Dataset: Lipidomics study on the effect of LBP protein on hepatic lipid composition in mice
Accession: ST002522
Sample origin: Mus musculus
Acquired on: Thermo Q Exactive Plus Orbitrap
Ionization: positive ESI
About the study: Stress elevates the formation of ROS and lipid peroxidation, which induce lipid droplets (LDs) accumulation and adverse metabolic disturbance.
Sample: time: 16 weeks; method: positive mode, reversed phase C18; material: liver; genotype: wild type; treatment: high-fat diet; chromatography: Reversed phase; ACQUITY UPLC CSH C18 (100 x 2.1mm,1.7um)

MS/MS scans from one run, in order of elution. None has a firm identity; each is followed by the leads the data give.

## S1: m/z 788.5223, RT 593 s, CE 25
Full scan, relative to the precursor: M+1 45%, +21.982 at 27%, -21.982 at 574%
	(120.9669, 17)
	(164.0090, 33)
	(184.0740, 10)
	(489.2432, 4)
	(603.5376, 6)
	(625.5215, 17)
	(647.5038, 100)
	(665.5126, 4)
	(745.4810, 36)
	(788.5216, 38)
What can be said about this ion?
Ion formula probably C43H76NNaO8P+.

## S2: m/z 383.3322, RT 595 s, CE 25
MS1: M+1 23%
	(81.0709, 4) = C6H9+
	(95.0865, 1) = C7H11+
	(107.0499, 1) = C7H7O+
	(109.1019, 1) = C8H13+
	(135.1173, 1) = C10H15+
	(157.1020, 1) = C12H13+
	(247.2440, 1) = C18H31+
	(365.3217, 1)
	(383.3323, 100) = precursor
What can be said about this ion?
[M+H]+ of C27H42O; best candidate, uncertain: 3,5-cholestadien-7-one, CC(C)CCCC(C)C1CCC2C3C(=O)C=C4C=CCCC4(C)C3CCC12C. Class: Steroids and steroid derivatives. Estimated probability 0.51.
Chance of each structure: 3,5-cholestadien-7-one, CC(C)CCCC(C)C1CCC2C3C(=O)C=C4C=CCCC4(C)C3CCC12C as [M+H]+ 51% | CC(C)CCCC(C)C1CCC2C3=CC=C4CC(=O)CCC4(C)C3CCC21C as [M+H]+ 13% | 7-Oxocholesterol, CC(C)CCCC(C)C1CCC2C3C(=O)C=C4CC(O)CCC4(C)C3CCC12C as [M+H-H2O]+ 4% | CC(C)CCCC(C)C1CCC2C3C(C=O)=C4C=CCCC4(C)C3CCC12C as [M+H]+ 4% | other 28%

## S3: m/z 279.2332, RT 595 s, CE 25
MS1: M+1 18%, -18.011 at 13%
	(81.0708, 29) = C6H9+
	(95.0864, 36) = C7H11+
	(109.1019, 26) = C8H13+
	(121.1020, 21) = C9H13+
	(123.1172, 15) = C9H15+
	(149.0240, 100)
	(149.0967, 13) = C10H13O+
	(243.2115, 14)
	(261.2219, 28)
	(279.2324, 93) = precursor
What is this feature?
Ion formula C18H31O2+; adduct and structure open. Class: Fatty Acyls. Estimated probability 1.00.

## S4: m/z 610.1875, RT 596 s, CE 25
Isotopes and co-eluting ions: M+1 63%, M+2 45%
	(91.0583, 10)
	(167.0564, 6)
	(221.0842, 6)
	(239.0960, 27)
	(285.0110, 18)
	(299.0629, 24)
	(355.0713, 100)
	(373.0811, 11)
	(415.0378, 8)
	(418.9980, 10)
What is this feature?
Likely siloxane background ion. Estimated probability 0.95.

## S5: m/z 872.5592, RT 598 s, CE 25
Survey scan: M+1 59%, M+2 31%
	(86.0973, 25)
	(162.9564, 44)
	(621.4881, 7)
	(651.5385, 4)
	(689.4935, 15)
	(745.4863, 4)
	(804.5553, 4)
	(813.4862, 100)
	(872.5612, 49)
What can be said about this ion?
Ion formula C48H84KNO8P+; adduct and structure open. Another ion of the same compound would help confirm this.

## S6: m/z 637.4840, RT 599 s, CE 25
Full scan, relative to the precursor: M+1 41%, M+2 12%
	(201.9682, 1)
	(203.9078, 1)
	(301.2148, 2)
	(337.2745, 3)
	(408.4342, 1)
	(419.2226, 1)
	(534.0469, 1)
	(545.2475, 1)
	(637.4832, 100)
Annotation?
Ion formula probably C39H66NaO5+. A better scan would help confirm this.

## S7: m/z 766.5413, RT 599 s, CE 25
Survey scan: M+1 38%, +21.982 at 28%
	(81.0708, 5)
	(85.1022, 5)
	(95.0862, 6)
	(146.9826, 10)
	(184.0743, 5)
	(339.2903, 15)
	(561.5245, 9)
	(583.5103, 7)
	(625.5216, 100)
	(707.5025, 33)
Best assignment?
Ion formula C43H77NO8P+; adduct and structure open.

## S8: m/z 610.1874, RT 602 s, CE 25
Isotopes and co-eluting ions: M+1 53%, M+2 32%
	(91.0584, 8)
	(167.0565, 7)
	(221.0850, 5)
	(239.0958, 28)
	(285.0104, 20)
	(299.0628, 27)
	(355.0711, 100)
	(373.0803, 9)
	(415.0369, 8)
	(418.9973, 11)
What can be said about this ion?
Likely siloxane background ion. Estimated probability 0.95.

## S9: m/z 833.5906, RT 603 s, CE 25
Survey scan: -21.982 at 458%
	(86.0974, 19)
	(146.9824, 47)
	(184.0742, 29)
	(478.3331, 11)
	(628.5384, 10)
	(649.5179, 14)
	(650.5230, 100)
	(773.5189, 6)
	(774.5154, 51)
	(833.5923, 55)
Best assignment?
Lipid PC 38:4 (C46H84NO8P, [M+Na]+); chains and positions are not fixed. What was isolated is the M+1 isotope of that ion. Estimated probability 0.90.

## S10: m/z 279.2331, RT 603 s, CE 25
	(80.9488, 18)
	(81.0709, 39) = C6H9+
	(95.0865, 33) = C7H11+
	(109.1019, 29) = C8H13+
	(121.1018, 26) = C9H13+
	(135.1175, 19) = C10H15+
	(149.0240, 93)
	(243.2118, 19) = C18H27+ (loss of 2 H2O)
	(261.2220, 25)
	(279.2321, 100) = precursor
Identity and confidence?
Ion formula C18H31O2+; adduct and structure open. Class: Fatty Acyls. Estimated probability 1.00. The spectrum may be mixed.

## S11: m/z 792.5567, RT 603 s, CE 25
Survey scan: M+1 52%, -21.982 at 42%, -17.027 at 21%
	(81.0710, 4) = C6H9+
	(86.0975, 8) = C5H12N+
	(95.0865, 4) = C7H11+
	(146.9824, 7)
	(184.0742, 100) = C5H15NO4P+
	(478.3305, 7)
	(609.5220, 4)
	(651.5378, 74)
	(733.5184, 14)
	(734.5732, 9)
Identity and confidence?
Ion formula C45H79NO8P+; adduct and structure open. Class: Glycerophospholipids. A better scan would help confirm this. Estimated probability 0.98.

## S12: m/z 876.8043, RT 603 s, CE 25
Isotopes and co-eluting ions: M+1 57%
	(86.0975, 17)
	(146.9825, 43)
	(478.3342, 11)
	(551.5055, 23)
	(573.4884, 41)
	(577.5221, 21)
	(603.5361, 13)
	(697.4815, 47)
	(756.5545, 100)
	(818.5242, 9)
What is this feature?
Ion formula C55H106NO6+; adduct and structure open. Some main peaks are unassigned, so the spectrum may be mixed.

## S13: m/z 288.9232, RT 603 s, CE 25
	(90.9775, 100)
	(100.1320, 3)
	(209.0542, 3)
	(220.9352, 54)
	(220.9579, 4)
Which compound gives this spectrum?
Likely inorganic or metal-containing ion. Estimated probability 0.65.

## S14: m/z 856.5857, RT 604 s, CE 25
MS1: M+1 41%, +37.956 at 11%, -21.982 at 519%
	(86.0974, 17) = C5H12N+
	(146.9824, 36) = C2H5NaO4P+
	(305.9816, 9)
	(651.5398, 11)
	(673.5198, 100)
	(756.5548, 5) = C40H80NNaO8P+
	(757.5552, 4) = C44H79NaO6P+ (loss of C4H5NO2)
	(769.4843, 6) = C43H71NaO8P+ (loss of C5H13N)
	(797.5121, 47)
	(856.5948, 35) = precursor
Annotation?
Tentatively the lipid PC 40:6 (C48H84NO8P, [M+Na]+). Estimated probability 0.59.

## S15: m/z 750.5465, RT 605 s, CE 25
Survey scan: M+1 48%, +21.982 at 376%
	(81.0708, 15) = C6H9+
	(88.1130, 44) = C5H14N+
	(91.0552, 12) = C7H7+
	(95.0866, 15) = C7H11+
	(119.0863, 12) = C9H11+
	(133.1018, 11) = C10H13+
	(203.1801, 15) = C15H23+
	(361.2749, 100)
	(387.2903, 20)
	(390.2785, 43) = C20H41NO4P+
Best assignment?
Ion formula C43H77NO7P+; adduct and structure open. Class: Glycerophospholipids. Estimated probability 0.96.

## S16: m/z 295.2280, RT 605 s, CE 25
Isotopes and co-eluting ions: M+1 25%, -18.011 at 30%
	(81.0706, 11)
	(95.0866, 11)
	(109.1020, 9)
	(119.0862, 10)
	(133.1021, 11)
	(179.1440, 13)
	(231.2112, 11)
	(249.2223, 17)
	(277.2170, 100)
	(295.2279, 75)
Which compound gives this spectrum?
Likely formula C18H30O3 ([M+H]+, ion C18H31O3+).

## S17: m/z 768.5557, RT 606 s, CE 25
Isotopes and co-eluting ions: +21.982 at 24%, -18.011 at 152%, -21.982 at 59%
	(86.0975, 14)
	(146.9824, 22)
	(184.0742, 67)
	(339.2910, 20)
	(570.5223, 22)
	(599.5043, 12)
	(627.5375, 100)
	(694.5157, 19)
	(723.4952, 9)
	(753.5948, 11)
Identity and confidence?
Neutral losses: C2H8NO4P to 627.5375. By mass alone: 86.0975 C5H12N+. No formula scored well. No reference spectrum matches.

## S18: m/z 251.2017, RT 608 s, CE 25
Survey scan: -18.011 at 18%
	(81.0709, 22) = C6H9+
	(95.0863, 25) = C7H11+
	(107.0866, 15) = C8H11+
	(109.1024, 20) = C8H13+
	(121.1015, 26) = C9H13+
	(133.1024, 17) = C10H13+
	(135.0815, 18) = C9H11O+
	(215.1806, 32) = C16H23+ (loss of 2 H2O)
	(233.1905, 38)
	(251.2016, 100) = precursor
Identity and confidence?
Ion formula C16H27O2+; adduct and structure open. Estimated probability 1.00.

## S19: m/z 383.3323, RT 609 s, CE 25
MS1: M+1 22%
	(81.0708, 4) = C6H9+
	(95.0862, 1) = C7H11+
	(109.1020, 1) = C8H13+
	(157.1021, 1) = C12H13+
	(247.2440, 1) = C18H31+
	(365.3222, 1) = C27H41+ (loss of H2O)
	(383.3321, 100) = precursor
Annotation?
[M+H]+ of C27H42O; best candidate, uncertain: 3,5-cholestadien-7-one, CC(C)CCCC(C)C1CCC2C3C(=O)C=C4C=CCCC4(C)C3CCC12C. Class: Steroids and steroid derivatives. Estimated probability 0.51.
Chance of each structure: 3,5-cholestadien-7-one, CC(C)CCCC(C)C1CCC2C3C(=O)C=C4C=CCCC4(C)C3CCC12C as [M+H]+ 51% | CC(C)CCCC(C)C1CCC2C3=CC=C4CC(=O)CCC4(C)C3CCC21C as [M+H]+ 13% | 7-Oxocholesterol, CC(C)CCCC(C)C1CCC2C3C(=O)C=C4CC(O)CCC4(C)C3CCC12C as [M+H-H2O]+ 4% | CC(C)CCCC(C)C1CCC2C3C(C=O)=C4C=CCCC4(C)C3CCC12C as [M+H]+ 4% | other 28%

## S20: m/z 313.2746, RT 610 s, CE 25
	(81.0708, 22) = C6H9+
	(83.0864, 14) = C6H11+
	(95.0865, 27) = C7H11+
	(97.1019, 16) = C7H13+
	(109.1023, 21) = C8H13+
	(123.1172, 16) = C9H15+
	(271.2275, 49)
	(277.2153, 15)
	(295.2286, 21)
	(313.2751, 100) = precursor
Best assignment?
Ion formula C19H37O3+; adduct and structure open. Estimated probability 0.99.

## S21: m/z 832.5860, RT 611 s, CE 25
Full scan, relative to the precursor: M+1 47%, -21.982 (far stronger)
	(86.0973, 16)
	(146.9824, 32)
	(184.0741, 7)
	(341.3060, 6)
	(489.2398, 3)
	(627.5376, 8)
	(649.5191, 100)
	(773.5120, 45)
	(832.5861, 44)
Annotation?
Ion formula C46H84NNaO8P+; adduct and structure open.

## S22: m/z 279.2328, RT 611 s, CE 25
	(81.0708, 37) = C6H9+
	(93.0707, 17) = C7H9+
	(95.0864, 42) = C7H11+
	(109.1021, 20) = C8H13+
	(121.1019, 20) = C9H13+
	(123.1176, 18) = C9H15+
	(149.0241, 94)
	(243.2115, 18)
	(261.2224, 34) = C18H29O+ (loss of H2O)
	(279.2324, 100) = precursor
Identity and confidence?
Ion formula C18H31O2+; adduct and structure open. Class: Fatty Acyls. Estimated probability 1.00.

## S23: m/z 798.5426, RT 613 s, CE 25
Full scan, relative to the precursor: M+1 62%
	(86.0974, 18) = C5H12N+
	(125.0006, 3)
	(162.9564, 40) = C2H5KO4P+
	(184.0741, 100)
	(577.5223, 4)
	(615.4788, 3)
	(739.4705, 45) = C39H73KO8P+ (loss of C3H9N)
	(798.5421, 31) = precursor
What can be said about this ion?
Likely formula C42H82NO8P ([M+K]+, ion C42H82KNO8P+). Class: Glycerophospholipids. Estimated probability 0.89.

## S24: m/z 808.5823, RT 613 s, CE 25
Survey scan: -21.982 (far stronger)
	(86.0974, 26) = C5H12N+
	(146.9824, 73) = C2H5NaO4P+
	(184.0742, 100)
	(599.5043, 19) = C37H68NaO4+
	(625.5194, 35)
	(649.5200, 26)
	(650.5231, 26)
	(749.5115, 19)
	(782.5700, 16)
	(808.5859, 31) = precursor
What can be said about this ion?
Ion formula probably C44H84NNaO8P+. Class: Glycerophospholipids. A better scan would help confirm this. Estimated probability 0.74.

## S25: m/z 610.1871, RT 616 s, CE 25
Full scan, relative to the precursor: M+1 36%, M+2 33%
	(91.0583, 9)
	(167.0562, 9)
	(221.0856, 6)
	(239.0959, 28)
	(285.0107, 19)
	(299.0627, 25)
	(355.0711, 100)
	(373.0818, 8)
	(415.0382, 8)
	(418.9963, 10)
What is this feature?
Likely siloxane background ion. Estimated probability 0.95.

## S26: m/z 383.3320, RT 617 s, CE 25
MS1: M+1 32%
	(81.0708, 3) = C6H9+
	(95.0863, 1) = C7H11+
	(109.1018, 1) = C8H13+
	(157.1021, 1) = C12H13+
	(163.1481, 1)
	(247.2432, 1) = C18H31+
	(365.3220, 1) = C27H41+ (loss of H2O)
	(383.3322, 100) = precursor
Best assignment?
[M+H]+ of C27H42O; best candidate, uncertain: 3,5-cholestadien-7-one, CC(C)CCCC(C)C1CCC2C3C(=O)C=C4C=CCCC4(C)C3CCC12C. Class: Steroids and steroid derivatives. Estimated probability 0.51.
Chance of each structure: 3,5-cholestadien-7-one, CC(C)CCCC(C)C1CCC2C3C(=O)C=C4C=CCCC4(C)C3CCC12C as [M+H]+ 51% | CC(C)CCCC(C)C1CCC2C3=CC=C4CC(=O)CCC4(C)C3CCC21C as [M+H]+ 13% | 7-Oxocholesterol, CC(C)CCCC(C)C1CCC2C3C(=O)C=C4CC(O)CCC4(C)C3CCC12C as [M+H-H2O]+ 4% | CC(C)CCCC(C)C1CCC2C3C(C=O)=C4C=CCCC4(C)C3CCC12C as [M+H]+ 4% | other 28%

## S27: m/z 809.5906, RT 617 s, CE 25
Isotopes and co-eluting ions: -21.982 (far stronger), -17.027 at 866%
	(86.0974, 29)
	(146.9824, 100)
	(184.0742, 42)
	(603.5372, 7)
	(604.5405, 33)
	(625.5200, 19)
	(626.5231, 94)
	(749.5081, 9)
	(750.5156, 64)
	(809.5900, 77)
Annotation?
Tentatively the lipid PC 36:2 (C44H84NO8P, [M+Na]+). What was isolated is the M+1 isotope of that ion. Estimated probability 0.67.

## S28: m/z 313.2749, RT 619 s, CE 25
	(81.0709, 19) = C6H9+
	(83.0864, 15) = C6H11+
	(95.0863, 27) = C7H11+
	(97.1020, 19) = C7H13+
	(109.1021, 21) = C8H13+
	(217.1955, 13)
	(271.2274, 47)
	(277.2171, 19)
	(295.2285, 23)
	(313.2749, 100) = precursor
Identity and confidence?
Ion formula C19H37O3+; adduct and structure open. Estimated probability 0.99.

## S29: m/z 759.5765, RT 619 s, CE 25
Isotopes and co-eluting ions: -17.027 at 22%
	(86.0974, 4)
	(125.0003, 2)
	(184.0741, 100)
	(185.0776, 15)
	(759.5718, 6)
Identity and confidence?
Tentatively the lipid PC 34:2 (C42H80NO8P, [M+H]+). What was isolated is the M+1 isotope of that ion. Estimated probability 0.50.

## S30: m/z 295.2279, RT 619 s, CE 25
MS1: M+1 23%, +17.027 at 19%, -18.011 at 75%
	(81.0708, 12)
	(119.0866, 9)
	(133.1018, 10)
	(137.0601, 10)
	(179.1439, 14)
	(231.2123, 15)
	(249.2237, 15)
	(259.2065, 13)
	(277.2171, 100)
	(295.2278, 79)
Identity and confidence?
Likely formula C18H30O3 ([M+H]+, ion C18H31O3+).

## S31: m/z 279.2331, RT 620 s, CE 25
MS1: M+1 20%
	(81.0708, 36) = C6H9+
	(93.0709, 16) = C7H9+
	(95.0864, 44) = C7H11+
	(109.1020, 29) = C8H13+
	(121.1016, 22) = C9H13+
	(123.1179, 18) = C9H15+
	(135.1173, 16) = C10H15+
	(149.0240, 100)
	(261.2223, 31)
	(279.2321, 98) = precursor
What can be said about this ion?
Ion formula C18H31O2+; adduct and structure open. Class: Fatty Acyls. Estimated probability 1.00.

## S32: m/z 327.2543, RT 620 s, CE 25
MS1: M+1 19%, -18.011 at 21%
	(81.0707, 21) = C6H9+
	(95.0863, 32) = C7H11+
	(97.1020, 21) = C7H13+
	(98.9847, 17)
	(109.1020, 26) = C8H13+
	(123.1171, 22) = C9H15+
	(217.1959, 20) = C16H25+
	(225.2214, 15)
	(271.2278, 34)
	(327.2547, 100) = precursor
What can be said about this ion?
Ion formula C19H35O4+; adduct and structure open. Estimated probability 0.97.

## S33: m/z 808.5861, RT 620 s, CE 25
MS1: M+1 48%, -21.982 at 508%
	(86.0974, 26) = C5H12N+
	(95.0863, 2)
	(146.9824, 88) = C2H5NaO4P+
	(184.0741, 22)
	(467.2545, 3)
	(603.5374, 34)
	(625.5195, 100)
	(749.5124, 62) = C41H75NaO8P+ (loss of C3H9N)
	(808.5858, 67) = precursor
Identity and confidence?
Ion formula probably C44H84NNaO8P+. Class: Glycerophospholipids. Estimated probability 0.77.

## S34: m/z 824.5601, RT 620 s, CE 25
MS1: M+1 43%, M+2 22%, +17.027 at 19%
	(86.0974, 30) = C5H12N+
	(146.9826, 5)
	(162.9564, 85) = C2H5KO4P+
	(184.0742, 32)
	(551.5053, 34)
	(603.5417, 9)
	(641.4927, 9)
	(756.5533, 9)
	(765.4860, 100)
	(824.5605, 68) = precursor
What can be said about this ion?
Ion formula C44H84KNO8P+; adduct and structure open. Class: Glycerophospholipids. Another ion of the same compound would help confirm this. Estimated probability 0.98.
